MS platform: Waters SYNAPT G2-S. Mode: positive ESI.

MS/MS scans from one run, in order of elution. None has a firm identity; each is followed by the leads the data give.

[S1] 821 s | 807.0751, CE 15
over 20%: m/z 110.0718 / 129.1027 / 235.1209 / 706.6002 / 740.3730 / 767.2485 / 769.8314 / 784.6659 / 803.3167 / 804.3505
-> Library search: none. No confident formula. Fragments with one fitting formula: 129.1027 C6H13N2O+. The spectrum may be mixed.

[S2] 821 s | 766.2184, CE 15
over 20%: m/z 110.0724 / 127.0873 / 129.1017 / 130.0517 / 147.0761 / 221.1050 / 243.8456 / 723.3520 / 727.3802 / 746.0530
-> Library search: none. No confident formula. Fragments with one fitting formula: 127.0873 C6H11N2O+. The spectrum may be mixed.

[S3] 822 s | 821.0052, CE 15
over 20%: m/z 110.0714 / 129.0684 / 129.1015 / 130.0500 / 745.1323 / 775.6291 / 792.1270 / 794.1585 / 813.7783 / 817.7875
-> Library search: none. No confident formula. Fragments with one fitting formula: 130.0500 C5H8NO3+, 110.0714 C5H8N3+. Often a marker: 110.0714 (histidine immonium); isomers are possible. The spectrum may be mixed.

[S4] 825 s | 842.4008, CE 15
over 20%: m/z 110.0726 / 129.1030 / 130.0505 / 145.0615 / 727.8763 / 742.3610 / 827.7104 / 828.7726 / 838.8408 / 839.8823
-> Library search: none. No confident formula. Fragments with one fitting formula: 145.0615 C5H9N2O3+, 130.0505 C5H8NO3+, 129.1030 C6H13N2O+. The spectrum may be mixed.

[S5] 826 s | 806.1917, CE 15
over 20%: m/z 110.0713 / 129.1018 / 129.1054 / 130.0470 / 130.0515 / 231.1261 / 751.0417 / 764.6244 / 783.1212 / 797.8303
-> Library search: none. No confident formula. Fragments with one fitting formula: 110.0713 C5H8N3+. Often a marker: 110.0713 (histidine immonium); isomers are possible. The spectrum may be mixed.

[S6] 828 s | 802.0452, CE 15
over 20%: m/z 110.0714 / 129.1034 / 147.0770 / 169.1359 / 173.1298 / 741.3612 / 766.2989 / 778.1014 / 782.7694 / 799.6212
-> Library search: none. No confident formula. Fragments with one fitting formula: 147.0770 C5H11N2O3+, 129.1034 C6H13N2O+, 110.0714 C5H8N3+. Often a marker: 110.0714 (histidine immonium); isomers are possible. The spectrum may be mixed.

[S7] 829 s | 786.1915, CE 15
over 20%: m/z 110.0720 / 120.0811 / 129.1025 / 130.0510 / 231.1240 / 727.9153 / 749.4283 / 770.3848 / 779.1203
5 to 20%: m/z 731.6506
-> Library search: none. No confident formula. Fragments with one fitting formula: 130.0510 C5H8NO3+, 120.0811 C8H10N+. Often a marker: 120.0811 (phenylalanine immonium); isomers are possible. The spectrum may be mixed.

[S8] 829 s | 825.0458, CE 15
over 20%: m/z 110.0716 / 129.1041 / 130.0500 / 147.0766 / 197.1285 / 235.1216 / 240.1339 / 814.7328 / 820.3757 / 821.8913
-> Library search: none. No confident formula. Fragments with one fitting formula: 147.0766 C5H11N2O3+, 130.0500 C5H8NO3+, 110.0716 C5H8N3+. Often a marker: 110.0716 (histidine immonium); isomers are possible. The spectrum may be mixed.

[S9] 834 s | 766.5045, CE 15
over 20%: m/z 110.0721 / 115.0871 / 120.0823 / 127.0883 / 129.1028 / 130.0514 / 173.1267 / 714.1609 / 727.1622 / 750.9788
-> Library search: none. No confident formula. Fragments with one fitting formula: 129.1028 C6H13N2O+, 115.0871 C5H11N2O+. The spectrum may be mixed.

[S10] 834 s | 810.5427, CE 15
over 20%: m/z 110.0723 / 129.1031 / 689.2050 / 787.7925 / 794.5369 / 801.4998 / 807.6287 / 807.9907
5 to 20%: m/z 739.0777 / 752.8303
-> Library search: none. No confident formula. Fragments with one fitting formula: 129.1031 C6H13N2O+. The spectrum may be mixed.

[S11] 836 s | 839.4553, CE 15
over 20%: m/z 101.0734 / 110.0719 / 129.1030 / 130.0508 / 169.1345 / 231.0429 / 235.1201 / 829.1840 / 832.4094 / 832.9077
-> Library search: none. No confident formula. Fragments with one fitting formula: 169.1345 C9H17N2O+, 130.0508 C5H8NO3+, 129.1030 C6H13N2O+. The spectrum may be mixed.

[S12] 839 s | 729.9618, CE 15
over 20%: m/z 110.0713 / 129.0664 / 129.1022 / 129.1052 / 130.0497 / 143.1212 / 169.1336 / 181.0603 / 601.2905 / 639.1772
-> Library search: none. No confident formula. Fragments with one fitting formula: 130.0497 C5H8NO3+, 129.0664 C5H9N2O2+, 110.0713 C5H8N3+. Often a marker: 110.0713 (histidine immonium); isomers are possible. The spectrum may be mixed.

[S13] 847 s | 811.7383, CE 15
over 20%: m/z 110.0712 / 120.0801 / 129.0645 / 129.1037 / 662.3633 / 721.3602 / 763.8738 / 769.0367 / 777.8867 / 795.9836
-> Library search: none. No confident formula. Fragments with one fitting formula: 110.0712 C5H8N3+. Often a marker: 110.0712 (histidine immonium); isomers are possible. The spectrum may be mixed.

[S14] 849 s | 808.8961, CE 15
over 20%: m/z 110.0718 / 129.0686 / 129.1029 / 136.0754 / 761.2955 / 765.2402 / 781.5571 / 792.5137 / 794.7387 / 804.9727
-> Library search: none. No confident formula. Fragments with one fitting formula: 129.1029 C6H13N2O+, 110.0718 C5H8N3+. Often a marker: 110.0718 (histidine immonium); isomers are possible. The spectrum may be mixed.

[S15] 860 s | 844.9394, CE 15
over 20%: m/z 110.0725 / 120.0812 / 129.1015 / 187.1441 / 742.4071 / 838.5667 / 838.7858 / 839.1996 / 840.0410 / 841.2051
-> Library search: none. No confident formula. Fragments with one fitting formula: 120.0812 C8H10N+. Often a marker: 120.0812 (phenylalanine immonium); isomers are possible. The spectrum may be mixed.

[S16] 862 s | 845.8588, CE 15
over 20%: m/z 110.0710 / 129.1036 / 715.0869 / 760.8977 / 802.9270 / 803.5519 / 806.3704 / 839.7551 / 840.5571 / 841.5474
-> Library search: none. No confident formula. Fragments with one fitting formula: 110.0710 C5H8N3+. Often a marker: 110.0710 (histidine immonium); isomers are possible. The spectrum may be mixed.

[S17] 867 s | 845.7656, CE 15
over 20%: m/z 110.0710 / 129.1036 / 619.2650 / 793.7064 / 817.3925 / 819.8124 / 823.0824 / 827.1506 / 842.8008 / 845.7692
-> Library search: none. No confident formula. Fragments with one fitting formula: 110.0710 C5H8N3+. Often a marker: 110.0710 (histidine immonium); isomers are possible. The spectrum may be mixed.

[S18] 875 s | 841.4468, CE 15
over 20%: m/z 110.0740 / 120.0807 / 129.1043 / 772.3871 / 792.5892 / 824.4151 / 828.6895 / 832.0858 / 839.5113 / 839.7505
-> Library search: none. No confident formula. Fragments with one fitting formula: 120.0807 C8H10N+. Often a marker: 120.0807 (phenylalanine immonium); isomers are possible. The spectrum may be mixed.

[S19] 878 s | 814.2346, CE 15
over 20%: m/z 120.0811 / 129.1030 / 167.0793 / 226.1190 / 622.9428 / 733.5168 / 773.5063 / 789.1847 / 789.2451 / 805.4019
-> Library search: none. No confident formula. Fragments with one fitting formula: 129.1030 C6H13N2O+, 120.0811 C8H10N+. Often a marker: 120.0811 (phenylalanine immonium); isomers are possible. The spectrum may be mixed.

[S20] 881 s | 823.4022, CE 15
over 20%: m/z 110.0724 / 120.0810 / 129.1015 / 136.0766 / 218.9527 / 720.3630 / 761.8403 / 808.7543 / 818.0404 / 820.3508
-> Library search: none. No confident formula. Fragments with one fitting formula: 136.0766 C8H10NO+, 120.0810 C8H10N+. Often a marker: 136.0766 (tyrosine immonium), 120.0810 (phenylalanine immonium); isomers are possible. The spectrum may be mixed.

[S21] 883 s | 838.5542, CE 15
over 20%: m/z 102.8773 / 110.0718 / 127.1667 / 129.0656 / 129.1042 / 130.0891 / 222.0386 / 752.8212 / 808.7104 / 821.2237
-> Ion formula probably C44H82NNaO10P+. Another ion of the same compound would help confirm this. Some main peaks are unassigned, so the spectrum may be mixed. The spectrum may be mixed.

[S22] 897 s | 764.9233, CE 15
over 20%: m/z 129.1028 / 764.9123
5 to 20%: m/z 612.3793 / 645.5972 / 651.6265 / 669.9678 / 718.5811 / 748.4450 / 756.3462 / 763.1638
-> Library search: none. No confident formula. Fragments with one fitting formula: 129.1028 C6H13N2O+. The spectrum may be mixed.

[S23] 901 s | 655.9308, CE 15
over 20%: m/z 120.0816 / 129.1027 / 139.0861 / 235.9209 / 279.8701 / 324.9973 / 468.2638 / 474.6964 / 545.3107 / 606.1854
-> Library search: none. No confident formula. Fragments with one fitting formula: 129.1027 C6H13N2O+, 120.0816 C8H10N+. Often a marker: 120.0816 (phenylalanine immonium); isomers are possible. The spectrum may be mixed.

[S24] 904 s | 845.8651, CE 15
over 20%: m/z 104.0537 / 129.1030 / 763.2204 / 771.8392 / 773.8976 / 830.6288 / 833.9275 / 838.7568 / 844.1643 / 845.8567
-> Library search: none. No confident formula. Fragments with one fitting formula: 129.1030 C6H13N2O+. The spectrum may be mixed.

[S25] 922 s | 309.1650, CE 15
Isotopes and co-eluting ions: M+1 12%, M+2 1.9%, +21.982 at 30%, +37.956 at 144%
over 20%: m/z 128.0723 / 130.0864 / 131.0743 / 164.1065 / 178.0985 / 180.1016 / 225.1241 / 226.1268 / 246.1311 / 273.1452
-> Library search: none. No confident formula. Losses from the precursor: 2 H2O to 273.1452.

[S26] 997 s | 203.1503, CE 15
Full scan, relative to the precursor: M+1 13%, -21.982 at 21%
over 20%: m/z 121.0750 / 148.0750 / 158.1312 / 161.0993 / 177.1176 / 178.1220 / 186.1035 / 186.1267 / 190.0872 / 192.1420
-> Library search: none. No confident formula.

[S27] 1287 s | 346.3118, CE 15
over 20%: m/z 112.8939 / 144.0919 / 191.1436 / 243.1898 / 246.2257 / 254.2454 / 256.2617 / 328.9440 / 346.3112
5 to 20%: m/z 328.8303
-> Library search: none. No confident formula. The spectrum may be mixed.

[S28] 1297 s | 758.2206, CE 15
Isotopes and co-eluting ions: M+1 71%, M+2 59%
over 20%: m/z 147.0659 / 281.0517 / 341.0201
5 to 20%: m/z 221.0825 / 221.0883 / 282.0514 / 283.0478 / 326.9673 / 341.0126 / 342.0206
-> Likely siloxane background ion.

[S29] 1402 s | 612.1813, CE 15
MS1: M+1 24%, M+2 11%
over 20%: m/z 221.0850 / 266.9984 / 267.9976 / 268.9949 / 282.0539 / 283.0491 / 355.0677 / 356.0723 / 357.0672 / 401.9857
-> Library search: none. Candidate ion formulas, none certain: C29H30N3O12+ 0.16.
